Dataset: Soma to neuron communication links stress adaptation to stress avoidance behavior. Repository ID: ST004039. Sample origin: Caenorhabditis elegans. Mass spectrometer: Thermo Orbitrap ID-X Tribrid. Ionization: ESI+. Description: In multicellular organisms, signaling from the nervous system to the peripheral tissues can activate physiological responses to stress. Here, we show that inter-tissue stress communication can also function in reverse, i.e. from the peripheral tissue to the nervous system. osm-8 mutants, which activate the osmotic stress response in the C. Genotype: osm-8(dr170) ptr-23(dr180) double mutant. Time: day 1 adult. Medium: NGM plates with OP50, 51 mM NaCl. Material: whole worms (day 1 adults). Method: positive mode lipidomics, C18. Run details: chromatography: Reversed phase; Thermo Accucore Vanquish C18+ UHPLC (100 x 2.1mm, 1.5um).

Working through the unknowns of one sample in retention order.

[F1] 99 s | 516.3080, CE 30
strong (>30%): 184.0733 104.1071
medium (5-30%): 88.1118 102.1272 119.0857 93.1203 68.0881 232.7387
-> Tentatively the lipid LPC 18:4 (C26H46NO7P, [M+H]+). Estimated probability 0.60. The spectrum may be mixed.
Annotated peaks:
  88.1118 C5H14N+
  102.1272 C6H16N+
  104.1071 C5H14NO+
  119.0857 C9H11+
  184.0733 C5H15NO4P+

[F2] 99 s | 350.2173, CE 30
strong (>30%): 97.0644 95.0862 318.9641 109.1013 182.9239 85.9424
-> Tentative composition C16H32NO7+. Another ion of the same compound would help confirm this. Estimated probability 0.65.
Annotated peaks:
  95.0862 C7H11+
  97.0644 C6H9O+
  109.1013 C8H13+

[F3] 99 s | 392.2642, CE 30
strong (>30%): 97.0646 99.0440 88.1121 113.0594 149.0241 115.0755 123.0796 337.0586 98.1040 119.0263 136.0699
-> Tentative composition C19H38NO7+. Estimated probability 0.61. The spectrum may be mixed.
Annotated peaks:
  88.1121 C5H14N+
  97.0646 C6H9O+
  99.0440 C5H7O2+
  113.0594 C6H9O2+
  115.0755 C6H11O2+
  123.0796 C8H11O+

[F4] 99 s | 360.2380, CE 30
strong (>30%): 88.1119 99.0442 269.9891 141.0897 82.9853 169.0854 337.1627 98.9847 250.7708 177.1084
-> Composition C18H34NO6+; not identified further. A better scan would help confirm this. Some main peaks are unassigned, so the spectrum may be mixed. The spectrum may be mixed.

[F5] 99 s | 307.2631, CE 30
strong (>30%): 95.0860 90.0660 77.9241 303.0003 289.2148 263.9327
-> Tentative composition C20H35O2+. Some main peaks are unassigned, so the spectrum may be mixed. The spectrum may be mixed.

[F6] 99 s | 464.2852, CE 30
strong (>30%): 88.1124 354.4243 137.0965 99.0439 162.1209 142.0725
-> Tentative composition C22H42NO9+. Another ion of the same compound would help confirm this. Estimated probability 0.87.
Annotated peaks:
  88.1124 C5H14N+
  99.0439 C5H7O2+
  137.0965 C9H13O+

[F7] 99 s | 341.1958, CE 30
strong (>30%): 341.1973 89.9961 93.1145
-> Tentative composition C18H29O6+. A better scan would help confirm this. The spectrum may be mixed.

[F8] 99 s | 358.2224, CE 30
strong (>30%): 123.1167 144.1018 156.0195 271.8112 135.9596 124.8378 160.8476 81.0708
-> Tentative composition C18H32NO6+. A better scan would help confirm this. The spectrum may be mixed.

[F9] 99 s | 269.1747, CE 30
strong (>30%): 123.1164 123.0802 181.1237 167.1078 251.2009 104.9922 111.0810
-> Tentative composition C15H25O4+. The spectrum may be mixed.

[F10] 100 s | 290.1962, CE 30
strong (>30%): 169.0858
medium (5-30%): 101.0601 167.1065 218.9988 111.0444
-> Tentative composition C14H28NO5+. A better scan would help confirm this. Some main peaks are unassigned, so the spectrum may be mixed. The spectrum may be mixed.

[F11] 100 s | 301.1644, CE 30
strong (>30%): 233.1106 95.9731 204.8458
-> Composition C15H25O6+; not identified further. Another ion of the same compound would help confirm this. Some main peaks are unassigned, so the spectrum may be mixed.

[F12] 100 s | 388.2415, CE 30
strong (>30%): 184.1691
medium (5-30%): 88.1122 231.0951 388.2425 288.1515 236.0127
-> Tentative formulas, best first: C22H34N3OS+ (score 0.77, explains 79%). The first would be C22H33N3OS as [M+H]+. Under C22H34N3OS+: assigned ions: 288.1515 C16H22N3S+, 231.0951 C13H15N2S+, 184.1691 C11H22NO+, 88.1122 C5H14N+. The spectrum may be mixed.

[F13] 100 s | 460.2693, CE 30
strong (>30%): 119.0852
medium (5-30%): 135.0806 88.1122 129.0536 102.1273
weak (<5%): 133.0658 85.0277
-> Tentative composition C26H38NO6+. A better scan would help confirm this. Estimated probability 0.71.
Annotated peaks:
  88.1122 C5H14N+
  102.1273 C6H16N+
  119.0852 C9H11+
  129.0536 C6H9O3+
  135.0806 C9H11O+

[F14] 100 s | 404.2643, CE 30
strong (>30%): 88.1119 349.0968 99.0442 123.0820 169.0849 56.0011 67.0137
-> Tentative composition C20H38NO7+. A better scan would help confirm this. Estimated probability 0.87.
Annotated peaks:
  88.1119 C5H14N+
  99.0442 C5H7O2+
  169.0849 C9H13O3+

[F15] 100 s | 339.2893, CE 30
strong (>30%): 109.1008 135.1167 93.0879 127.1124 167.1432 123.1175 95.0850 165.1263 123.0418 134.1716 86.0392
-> Tentative composition C21H39O3+. Estimated probability 0.80. The spectrum may be mixed.
Annotated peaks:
  95.0850 C7H11+
  109.1008 C8H13+
  123.1175 C9H15+
  127.1124 C8H15O+
  135.1167 C10H15+
  165.1263 C11H17O+
  167.1432 C11H19O+

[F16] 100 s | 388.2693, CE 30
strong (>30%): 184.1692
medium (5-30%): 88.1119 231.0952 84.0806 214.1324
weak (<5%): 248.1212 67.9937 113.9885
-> Tentative composition C20H38NO6+. A better scan would help confirm this. Estimated probability 0.75. The spectrum may be mixed.
Annotated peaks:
  84.0806 C5H10N+
  88.1119 C5H14N+
  184.1692 C11H22NO+

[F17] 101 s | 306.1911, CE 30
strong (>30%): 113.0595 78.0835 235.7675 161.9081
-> Tentative composition C14H28NO6+. A better scan would help confirm this. Some main peaks are unassigned, so the spectrum may be mixed.

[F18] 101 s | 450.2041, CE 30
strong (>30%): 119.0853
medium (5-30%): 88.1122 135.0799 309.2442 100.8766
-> By mass alone: 135.0799 C9H11O+, 119.0853 C9H11+, 88.1122 C5H14N+. Tentative formulas, best first: C23H33NO6P+ (score 0.40, explains 89%); C24H33ClNO5+ (score 0.12, explains 89%). The spectrum may be mixed.

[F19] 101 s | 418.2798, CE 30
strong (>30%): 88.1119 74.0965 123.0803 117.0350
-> Composition C21H40NO7+; not identified further. A better scan would help confirm this. Estimated probability 0.92. The spectrum may be mixed.
Annotated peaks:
  74.0965 C4H12N+
  88.1119 C5H14N+
  123.0803 C8H11O+

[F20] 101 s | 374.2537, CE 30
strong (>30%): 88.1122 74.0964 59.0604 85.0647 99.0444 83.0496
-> Composition C19H36NO6+; not identified further. A better scan would help confirm this. Estimated probability 0.92. The spectrum may be mixed.
Annotated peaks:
  74.0964 C4H12N+
  83.0496 C5H7O+
  85.0647 C5H9O+
  88.1122 C5H14N+
  99.0444 C5H7O2+

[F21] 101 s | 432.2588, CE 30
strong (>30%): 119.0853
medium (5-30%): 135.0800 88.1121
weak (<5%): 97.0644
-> Tentative formulas, best first: C21H38NO8+ (score 0.89, explains 86%). Under C21H38NO8+: fragment formulas: 135.0800 C9H11O+, 119.0853 C9H11+. The spectrum may be mixed.

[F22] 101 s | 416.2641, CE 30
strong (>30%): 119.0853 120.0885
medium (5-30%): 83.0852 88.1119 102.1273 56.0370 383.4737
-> By mass alone: 119.0853 C9H11+, 102.1273 C6H16N+, 88.1119 C5H14N+, 83.0852 C6H11+. The spectrum may be mixed.

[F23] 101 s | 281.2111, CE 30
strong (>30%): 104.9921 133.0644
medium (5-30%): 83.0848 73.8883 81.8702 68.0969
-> Composition C17H29O3+; not identified further. A better scan would help confirm this. Some main peaks are unassigned, so the spectrum may be mixed. The spectrum may be mixed.

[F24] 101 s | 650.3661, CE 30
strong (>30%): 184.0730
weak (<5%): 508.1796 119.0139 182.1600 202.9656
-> Tentative composition C31H57NO11P+.
Annotated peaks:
  184.0730 C5H15NO4P+

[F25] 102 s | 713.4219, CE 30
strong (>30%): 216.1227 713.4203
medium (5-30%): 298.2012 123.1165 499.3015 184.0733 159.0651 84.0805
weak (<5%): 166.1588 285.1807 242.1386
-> Tentative composition C36H61N2O12+. Estimated probability 0.67.
Annotated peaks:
  84.0805 C5H10N+
  123.1165 C9H15+
  159.0651 C7H11O4+
  166.1588 C11H20N+
  184.0733 C9H12O4+•
  216.1227 C10H18NO4+
  242.1386 C12H20NO4+
  285.1807 C14H25N2O4+
  298.2012 C16H28NO4+
  499.3015 C25H43N2O8+
  713.4203 C36H61N2O12+ precursor
